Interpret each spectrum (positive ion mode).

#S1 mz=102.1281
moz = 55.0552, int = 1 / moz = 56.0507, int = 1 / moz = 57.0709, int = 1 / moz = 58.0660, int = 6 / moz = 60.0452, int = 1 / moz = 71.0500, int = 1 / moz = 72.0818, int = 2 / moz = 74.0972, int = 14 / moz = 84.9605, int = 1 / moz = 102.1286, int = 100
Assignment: Mass differences fit C2H4 to 74.0972. By mass alone: 74.0972 C4H12N+. It comes off at 8.7 min. Energy setting: 30.

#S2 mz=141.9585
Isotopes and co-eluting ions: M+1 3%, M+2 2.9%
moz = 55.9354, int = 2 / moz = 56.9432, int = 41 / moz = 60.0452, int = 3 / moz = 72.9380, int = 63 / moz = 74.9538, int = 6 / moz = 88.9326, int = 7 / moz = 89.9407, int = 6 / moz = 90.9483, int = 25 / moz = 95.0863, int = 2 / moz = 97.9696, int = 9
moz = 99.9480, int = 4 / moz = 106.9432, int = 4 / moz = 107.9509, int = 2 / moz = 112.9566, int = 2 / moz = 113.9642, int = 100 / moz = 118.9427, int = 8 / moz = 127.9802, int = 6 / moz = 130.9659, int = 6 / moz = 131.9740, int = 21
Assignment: Reads as inorganic or metal-containing ion. It comes off at 8.7 min. Energy setting: 30.

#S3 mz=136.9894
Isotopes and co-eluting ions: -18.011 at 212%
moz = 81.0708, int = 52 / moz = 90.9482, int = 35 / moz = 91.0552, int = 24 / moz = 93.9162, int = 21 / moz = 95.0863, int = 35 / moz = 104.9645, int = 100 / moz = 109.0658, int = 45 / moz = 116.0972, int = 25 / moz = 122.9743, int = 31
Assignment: Reads as iron adduct ion (FeC2H9O3+). It comes off at 8.7 min. Energy setting: 30.

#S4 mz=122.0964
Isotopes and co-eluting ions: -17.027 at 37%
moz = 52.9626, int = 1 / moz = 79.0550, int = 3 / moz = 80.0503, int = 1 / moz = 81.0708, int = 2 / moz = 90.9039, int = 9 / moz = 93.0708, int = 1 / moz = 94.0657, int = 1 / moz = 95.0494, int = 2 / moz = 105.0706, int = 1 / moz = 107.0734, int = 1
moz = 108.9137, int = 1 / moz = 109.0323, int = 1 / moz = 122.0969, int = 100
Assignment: The ion is C8H12N+. It comes off at 8.7 min. Energy setting: 30.

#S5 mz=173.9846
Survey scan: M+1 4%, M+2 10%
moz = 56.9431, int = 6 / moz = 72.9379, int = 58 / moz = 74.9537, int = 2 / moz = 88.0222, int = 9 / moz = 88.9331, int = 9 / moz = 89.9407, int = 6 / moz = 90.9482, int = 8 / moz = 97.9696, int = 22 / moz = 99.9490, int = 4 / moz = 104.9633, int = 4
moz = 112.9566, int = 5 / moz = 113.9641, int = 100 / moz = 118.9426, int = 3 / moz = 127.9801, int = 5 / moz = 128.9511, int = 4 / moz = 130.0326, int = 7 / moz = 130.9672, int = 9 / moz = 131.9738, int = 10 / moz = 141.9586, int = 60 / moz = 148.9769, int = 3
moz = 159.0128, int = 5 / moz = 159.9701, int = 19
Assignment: Reads as inorganic or metal-containing ion. It comes off at 8.7 min. Energy setting: 30.

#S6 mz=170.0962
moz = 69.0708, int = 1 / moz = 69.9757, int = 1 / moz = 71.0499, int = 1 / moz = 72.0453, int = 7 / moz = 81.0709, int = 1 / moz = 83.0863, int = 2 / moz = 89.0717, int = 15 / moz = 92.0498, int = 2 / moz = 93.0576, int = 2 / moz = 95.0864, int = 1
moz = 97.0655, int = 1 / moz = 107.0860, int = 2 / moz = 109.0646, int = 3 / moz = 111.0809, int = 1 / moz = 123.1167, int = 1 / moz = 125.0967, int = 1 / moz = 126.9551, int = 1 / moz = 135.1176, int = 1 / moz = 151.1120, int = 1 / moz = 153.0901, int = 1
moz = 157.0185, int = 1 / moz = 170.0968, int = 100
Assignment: The ion is C12H12N+. It comes off at 8.7 min. Energy setting: 30.

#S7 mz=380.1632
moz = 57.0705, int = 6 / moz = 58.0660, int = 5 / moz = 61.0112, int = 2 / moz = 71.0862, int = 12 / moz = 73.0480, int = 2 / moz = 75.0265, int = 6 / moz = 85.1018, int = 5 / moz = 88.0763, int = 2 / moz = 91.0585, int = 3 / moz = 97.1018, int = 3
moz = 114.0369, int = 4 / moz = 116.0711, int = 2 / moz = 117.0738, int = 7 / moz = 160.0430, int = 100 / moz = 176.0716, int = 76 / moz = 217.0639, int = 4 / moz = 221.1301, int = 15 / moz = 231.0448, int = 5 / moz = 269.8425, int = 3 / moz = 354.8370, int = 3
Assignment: Ranked ion formulas (unconfirmed): C18H26N3O4S+, score 0.70. Top candidate: [M+H]+ of C18H25N3O4S. If C18H26N3O4S+: peaks explained: 231.0448 C8H11N2O4S+, 221.1301 C12H17N2O2+, 176.0716 C10H10NO2+, 160.0430 C6H10NO2S+, 117.0738 C6H13S+, 114.0369 C5H8NS+, 85.1018 C6H13+, 75.0265 C3H7S+, 71.0862 C5H11+, 58.0660 C3H8N+, 57.0705 C4H9+. It comes off at 8.7 min. Energy setting: 30.

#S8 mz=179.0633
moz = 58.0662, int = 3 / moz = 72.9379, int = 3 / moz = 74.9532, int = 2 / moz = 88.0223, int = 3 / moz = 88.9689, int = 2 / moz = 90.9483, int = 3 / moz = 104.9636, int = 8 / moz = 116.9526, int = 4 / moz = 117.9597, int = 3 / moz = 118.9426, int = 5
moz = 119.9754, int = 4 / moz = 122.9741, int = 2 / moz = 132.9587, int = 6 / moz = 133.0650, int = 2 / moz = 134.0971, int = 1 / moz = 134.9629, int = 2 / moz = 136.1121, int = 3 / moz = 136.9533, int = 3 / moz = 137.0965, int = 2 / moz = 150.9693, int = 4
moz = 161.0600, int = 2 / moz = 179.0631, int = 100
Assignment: Reads as inorganic or metal-containing ion. This scan alone may not settle the call. It comes off at 8.7 min. Energy setting: 30.

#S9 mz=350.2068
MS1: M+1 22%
moz = 55.0161, int = 2 / moz = 58.0660, int = 3 / moz = 86.0968, int = 100, annotation = C5H12N+ / moz = 97.0655, int = 4 / moz = 99.0453, int = 2 / moz = 103.0392, int = 3 / moz = 108.0478, int = 2 / moz = 109.0054, int = 2 / moz = 115.0754, int = 2 / moz = 120.0811, int = 12, annotation = C8H10N+
moz = 123.0817, int = 2 / moz = 157.1334, int = 59, annotation = C8H17N2O+ / moz = 166.0866, int = 41, annotation = C9H12NO2+ / moz = 184.9233, int = 2 / moz = 185.1281, int = 23 / moz = 191.1185, int = 5, annotation = C11H15N2O+ / moz = 237.1236, int = 25, annotation = C12H17N2O3+ / moz = 308.8089, int = 3 / moz = 312.8000, int = 2 / moz = 314.8246, int = 3
moz = 330.8160, int = 5
Assignment: Likely Ile-Ala-Phe, CCC(C)C(N)C(=O)NC(C)C(=O)NC(Cc1ccccc1)C(=O)O or a close isomer (C18H27N3O4, [M+H]+). Likely class: Polypeptides. It comes off at 8.8 min. Energy setting: 30.
Possible structures for C18H27N3O4 [M+H]+ (probability): 72% Ile-Ala-Phe, CCC(C)C(N)C(=O)NC(C)C(=O)NC(Cc1ccccc1)C(=O)O | 6% Leu-Ala-Phe, CC(C)CC(N)C(=O)NC(C)C(=O)NC(Cc1ccccc1)C(=O)O | 22% none of these

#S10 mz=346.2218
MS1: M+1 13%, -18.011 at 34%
moz = 57.0709, int = 45, annotation = C4H9+ / moz = 58.0660, int = 36 / moz = 71.0863, int = 45, annotation = C5H11+ / moz = 72.0818, int = 39 / moz = 74.0609, int = 20 / moz = 85.1018, int = 41, annotation = C6H13+ / moz = 86.0972, int = 100 / moz = 88.0763, int = 33 / moz = 93.0376, int = 16 / moz = 95.0160, int = 23
moz = 103.0571, int = 19 / moz = 113.0603, int = 18, annotation = C6H9O2+ / moz = 117.0738, int = 38 / moz = 131.0883, int = 14 / moz = 135.0834, int = 18 / moz = 185.0809, int = 60, annotation = C9H13O4+ / moz = 186.1698, int = 29 / moz = 187.1446, int = 41 / moz = 205.1704, int = 18 / moz = 215.1386, int = 19
moz = 233.1509, int = 43 / moz = 288.8478, int = 15
Assignment: Tentative composition C17H32NO6+. This scan alone may not settle the call. It comes off at 8.8 min. Energy setting: 30.

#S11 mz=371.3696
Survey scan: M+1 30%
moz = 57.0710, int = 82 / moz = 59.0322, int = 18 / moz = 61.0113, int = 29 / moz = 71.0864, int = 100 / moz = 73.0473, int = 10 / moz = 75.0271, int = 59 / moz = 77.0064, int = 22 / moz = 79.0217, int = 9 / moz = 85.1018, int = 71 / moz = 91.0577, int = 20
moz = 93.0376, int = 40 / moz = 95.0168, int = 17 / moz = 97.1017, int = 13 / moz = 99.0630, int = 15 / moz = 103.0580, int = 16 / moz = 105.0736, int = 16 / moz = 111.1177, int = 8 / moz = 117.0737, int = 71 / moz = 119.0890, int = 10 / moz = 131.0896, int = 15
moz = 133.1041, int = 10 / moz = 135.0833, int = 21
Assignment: By mass alone: 111.1177 C8H15+, 97.1017 C7H13+, 85.1018 C6H13+. It comes off at 8.8 min. Energy setting: 30.

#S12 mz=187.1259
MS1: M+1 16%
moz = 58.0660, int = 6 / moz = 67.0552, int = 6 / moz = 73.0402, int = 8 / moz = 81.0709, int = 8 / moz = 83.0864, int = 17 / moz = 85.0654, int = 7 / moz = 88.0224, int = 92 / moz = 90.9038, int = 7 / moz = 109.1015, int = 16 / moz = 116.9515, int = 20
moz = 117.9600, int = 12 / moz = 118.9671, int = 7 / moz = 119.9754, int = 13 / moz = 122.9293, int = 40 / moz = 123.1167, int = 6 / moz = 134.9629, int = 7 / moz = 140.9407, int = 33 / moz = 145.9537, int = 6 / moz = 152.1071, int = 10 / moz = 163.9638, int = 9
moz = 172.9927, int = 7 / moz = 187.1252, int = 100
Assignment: By mass alone: 109.1015 C8H13+. It comes off at 8.8 min. Energy setting: 30.

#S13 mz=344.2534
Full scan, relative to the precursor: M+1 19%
moz = 55.0552, int = 3 / moz = 58.0660, int = 4, annotation = C3H8N+ / moz = 72.0817, int = 56, annotation = C4H10N+ / moz = 86.0970, int = 79, annotation = C5H12N+ / moz = 89.0604, int = 13 / moz = 132.1019, int = 4 / moz = 133.0866, int = 9 / moz = 135.0819, int = 2 / moz = 177.1134, int = 3 / moz = 185.1642, int = 100
moz = 186.1674, int = 6 / moz = 199.1810, int = 3 / moz = 213.1591, int = 16 / moz = 217.2095, int = 2 / moz = 245.1851, int = 24
Assignment: The ion is C17H34N3O4+. It comes off at 8.8 min. Energy setting: 30.

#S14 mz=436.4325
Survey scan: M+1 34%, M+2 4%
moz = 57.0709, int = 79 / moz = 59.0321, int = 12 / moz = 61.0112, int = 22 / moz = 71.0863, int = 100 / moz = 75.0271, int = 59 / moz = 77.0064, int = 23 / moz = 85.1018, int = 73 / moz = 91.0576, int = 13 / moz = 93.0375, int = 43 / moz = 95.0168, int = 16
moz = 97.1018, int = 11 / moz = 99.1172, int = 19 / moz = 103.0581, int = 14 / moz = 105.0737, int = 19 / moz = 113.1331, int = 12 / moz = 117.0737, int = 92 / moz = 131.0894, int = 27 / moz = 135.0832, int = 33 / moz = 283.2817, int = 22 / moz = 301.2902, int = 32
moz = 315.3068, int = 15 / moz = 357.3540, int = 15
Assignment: By mass alone: 113.1331 C8H17+, 99.1172 C7H15+, 97.1018 C7H13+, 85.1018 C6H13+, 71.0863 C5H11+. It comes off at 8.8 min. Energy setting: 30.

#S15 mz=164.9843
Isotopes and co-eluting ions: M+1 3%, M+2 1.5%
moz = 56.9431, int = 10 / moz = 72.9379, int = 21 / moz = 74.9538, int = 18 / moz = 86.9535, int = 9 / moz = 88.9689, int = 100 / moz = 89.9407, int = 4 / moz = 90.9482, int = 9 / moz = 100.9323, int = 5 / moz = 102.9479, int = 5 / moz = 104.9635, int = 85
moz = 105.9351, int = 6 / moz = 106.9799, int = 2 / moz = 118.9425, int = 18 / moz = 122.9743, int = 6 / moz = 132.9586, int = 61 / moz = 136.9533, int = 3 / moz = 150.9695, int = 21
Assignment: Reads as inorganic or metal-containing ion. It comes off at 8.8 min. Energy setting: 30.

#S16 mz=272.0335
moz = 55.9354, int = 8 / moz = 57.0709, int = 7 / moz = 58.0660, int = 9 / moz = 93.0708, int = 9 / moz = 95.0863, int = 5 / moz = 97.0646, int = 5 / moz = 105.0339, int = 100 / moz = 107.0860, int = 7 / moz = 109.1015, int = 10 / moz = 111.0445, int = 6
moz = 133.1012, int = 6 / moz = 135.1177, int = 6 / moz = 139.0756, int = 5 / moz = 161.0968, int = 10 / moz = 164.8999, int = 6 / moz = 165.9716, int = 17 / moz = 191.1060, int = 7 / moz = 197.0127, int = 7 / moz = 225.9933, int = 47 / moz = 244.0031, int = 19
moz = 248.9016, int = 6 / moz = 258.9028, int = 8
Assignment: Mass differences fit C2H4 to 244.0031, C2H6O to 225.9933. By mass alone: 111.0445 C6H7O2+, 107.0860 C8H11+. It comes off at 8.8 min. Energy setting: 30.

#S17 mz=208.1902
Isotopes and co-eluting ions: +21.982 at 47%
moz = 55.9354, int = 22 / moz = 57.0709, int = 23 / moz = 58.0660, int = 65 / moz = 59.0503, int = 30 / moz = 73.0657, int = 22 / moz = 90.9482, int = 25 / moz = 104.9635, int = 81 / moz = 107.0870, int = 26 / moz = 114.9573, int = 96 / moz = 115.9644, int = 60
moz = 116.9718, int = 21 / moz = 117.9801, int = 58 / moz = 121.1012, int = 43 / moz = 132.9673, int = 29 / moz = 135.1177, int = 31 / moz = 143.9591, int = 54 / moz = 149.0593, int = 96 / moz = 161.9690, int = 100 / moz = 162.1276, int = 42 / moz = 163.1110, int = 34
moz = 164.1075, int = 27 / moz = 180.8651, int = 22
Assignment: Tentative composition C10H26NO3+. This spectrum alone may not be enough to confirm it. Much of the strong signal is not assigned to this ion. It comes off at 8.8 min. Energy setting: 30.

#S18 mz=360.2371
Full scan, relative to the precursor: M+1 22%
moz = 58.0660, int = 73, annotation = C3H8N+ / moz = 88.0763, int = 100, annotation = C4H10NO+ / moz = 99.0453, int = 67, annotation = C5H7O2+ / moz = 109.0648, int = 70, annotation = C7H9O+ / moz = 115.1574, int = 57 / moz = 147.9831, int = 51 / moz = 169.0872, int = 60, annotation = C9H13O3+ / moz = 199.8573, int = 51
Assignment: Tentative composition C18H34NO6+. This scan alone may not settle the call. It comes off at 8.8 min. Energy setting: 30.

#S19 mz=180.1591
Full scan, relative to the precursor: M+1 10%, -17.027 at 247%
moz = 72.0452, int = 3 / moz = 73.0657, int = 100, annotation = C4H9O+ (*CCOCC) / moz = 74.0693, int = 2 / moz = 84.9605, int = 17 / moz = 89.0605, int = 11, annotation = C4H9O2+ (*OCCOCC) / moz = 117.0918, int = 83, annotation = C6H13O2+ (*CCOCCOCC) / moz = 118.0945, int = 2 / moz = 118.9499, int = 2 / moz = 121.0074, int = 3 / moz = 139.0181, int = 4
moz = 163.1328, int = 29, annotation = C8H19O3+ (loss of NH3)
Assignment: [M+NH4]+ of C8H18O3, probably Diethylene glycol diethyl ether, CCOCCOCCOCC. Likely class: Organooxygen compounds. It comes off at 8.8 min. Energy setting: 30.
Possible structures for C8H18O3 [M+NH4]+ (probability): 75% Diethylene glycol diethyl ether, CCOCCOCCOCC | 25% none of these

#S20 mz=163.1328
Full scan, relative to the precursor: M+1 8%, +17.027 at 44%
moz = 73.0657, int = 100, annotation = C4H9O+ (*CCOCC) / moz = 86.9735, int = 6 / moz = 89.0605, int = 13, annotation = C4H9O2+ (*OCCOCC) / moz = 99.9356, int = 3 / moz = 102.9687, int = 7 / moz = 105.9349, int = 8 / moz = 117.0918, int = 31, annotation = C6H13O2+ (loss of C2H6O) / moz = 117.9459, int = 2 / moz = 130.9630, int = 4 / moz = 131.9294, int = 3
Assignment: [M+H]+ of C8H18O3, probably Diethylene glycol diethyl ether, CCOCCOCCOCC. Likely class: Organooxygen compounds. It comes off at 8.9 min. Energy setting: 30.
Possible structures for C8H18O3 [M+H]+ (probability): 77% Diethylene glycol diethyl ether, CCOCCOCCOCC | 23% none of these

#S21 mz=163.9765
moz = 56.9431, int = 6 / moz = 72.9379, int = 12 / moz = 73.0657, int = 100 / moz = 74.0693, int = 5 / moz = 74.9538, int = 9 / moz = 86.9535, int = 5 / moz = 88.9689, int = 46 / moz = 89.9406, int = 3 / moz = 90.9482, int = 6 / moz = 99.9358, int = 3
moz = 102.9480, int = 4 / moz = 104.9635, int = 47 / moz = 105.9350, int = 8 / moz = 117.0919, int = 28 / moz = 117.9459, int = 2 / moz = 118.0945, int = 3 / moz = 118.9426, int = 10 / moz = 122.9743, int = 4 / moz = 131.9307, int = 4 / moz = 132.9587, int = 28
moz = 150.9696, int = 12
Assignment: Reads as inorganic or metal-containing ion. It comes off at 8.9 min. Energy setting: 30.

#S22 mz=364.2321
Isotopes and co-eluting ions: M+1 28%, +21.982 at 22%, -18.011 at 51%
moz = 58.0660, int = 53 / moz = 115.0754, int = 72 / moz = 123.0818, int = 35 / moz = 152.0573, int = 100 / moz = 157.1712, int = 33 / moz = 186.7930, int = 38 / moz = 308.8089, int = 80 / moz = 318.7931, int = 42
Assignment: Tentative composition C17H34NO7+. Another ion of the same compound would help confirm this. Much of the strong signal is not assigned to this ion. It comes off at 8.9 min. Energy setting: 30.

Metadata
Source: Homo sapiens
Acquired on: Agilent 6545 QTOF
Genotype: control (empty vector)
Strain: MDA-MB-231
Material: breast cancer cells
Extract: 80% methanol
Run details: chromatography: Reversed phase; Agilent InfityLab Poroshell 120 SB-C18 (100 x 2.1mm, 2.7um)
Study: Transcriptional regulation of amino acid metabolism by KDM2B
